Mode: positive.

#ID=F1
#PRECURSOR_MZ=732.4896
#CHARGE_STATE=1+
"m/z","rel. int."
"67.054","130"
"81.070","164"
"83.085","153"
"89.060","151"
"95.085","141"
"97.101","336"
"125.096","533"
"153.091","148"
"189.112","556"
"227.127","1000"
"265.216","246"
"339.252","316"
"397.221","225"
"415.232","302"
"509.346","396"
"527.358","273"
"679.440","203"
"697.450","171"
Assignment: Fragments with one fitting formula: 125.096 C8H13O+, 97.101 C7H13+, 95.085 C7H11+, 89.060 C4H9O2+, 83.085 C6H11+, 81.070 C6H9+, 67.054 C5H7+. Tentative formulas, best first: C38H70NO12+ 0.28. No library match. It comes off at 7.5 min.

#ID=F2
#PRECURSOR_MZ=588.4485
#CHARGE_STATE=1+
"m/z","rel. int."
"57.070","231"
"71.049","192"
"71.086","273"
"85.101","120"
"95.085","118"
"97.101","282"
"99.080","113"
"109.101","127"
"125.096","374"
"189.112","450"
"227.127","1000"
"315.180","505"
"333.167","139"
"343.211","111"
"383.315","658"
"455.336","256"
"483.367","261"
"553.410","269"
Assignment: Ion formula probably C32H62NO8+. It comes off at 9.4 min.
Peak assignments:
- 553.410 = C32H57O7+ (loss of H2O + NH3)
- 483.367 = C28H51O6+ (loss of C4H11NO2)
- 455.336 = C26H47O6+ (loss of C6H15NO2)
- 383.315 = C23H43O4+
- 343.211 = C18H31O6+
- 315.180 = C16H27O6+
- 227.127 = C12H19O4+
- 189.112 = C9H17O4+
- 125.096 = C8H13O+
- 109.101 = C8H13+
- 99.080 = C6H11O+
- 97.101 = C7H13+
- 95.085 = C7H11+
- 85.101 = C6H13+
- 71.086 = C5H11+
- 71.049 = C4H7O+
- 57.070 = C4H9+

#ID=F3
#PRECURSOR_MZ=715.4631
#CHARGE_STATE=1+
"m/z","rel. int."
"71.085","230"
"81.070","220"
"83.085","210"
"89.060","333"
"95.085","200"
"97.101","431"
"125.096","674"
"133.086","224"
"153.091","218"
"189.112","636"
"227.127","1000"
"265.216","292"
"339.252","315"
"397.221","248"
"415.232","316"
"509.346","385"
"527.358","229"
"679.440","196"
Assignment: Tentative formulas, best first: C38H67O12+ 0.62; C39H63N4O8+ 0.17. The first would be C38H66O12 as [M+H]+. Assuming C38H67O12+: main product ions: 679.440 C38H63O10+, 527.358 C29H51O8+, 509.346 C29H49O7+, 415.232 C21H35O8+, 397.221 C21H33O7+, 339.252 C20H35O4+, 265.216 C17H29O2+, 227.127 C12H19O4+, 189.112 C9H17O4+, 153.091 C9H13O2+, 133.086 C6H13O3+, 125.096 C8H13O+, 97.101 C7H13+, 95.085 C7H11+, 89.060 C4H9O2+, 83.085 C6H11+, 81.070 C6H9+, 71.085 C5H11+. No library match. It comes off at 7.5 min.

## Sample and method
Source given for the study: built environment
Mass spectrometer: Q Exactive
This injection: material: metal surface swab; method: C18 positive ESI Q Exactive Plus; setting: research building; extract: 50% ethanol; surface location: garbage_can
Project: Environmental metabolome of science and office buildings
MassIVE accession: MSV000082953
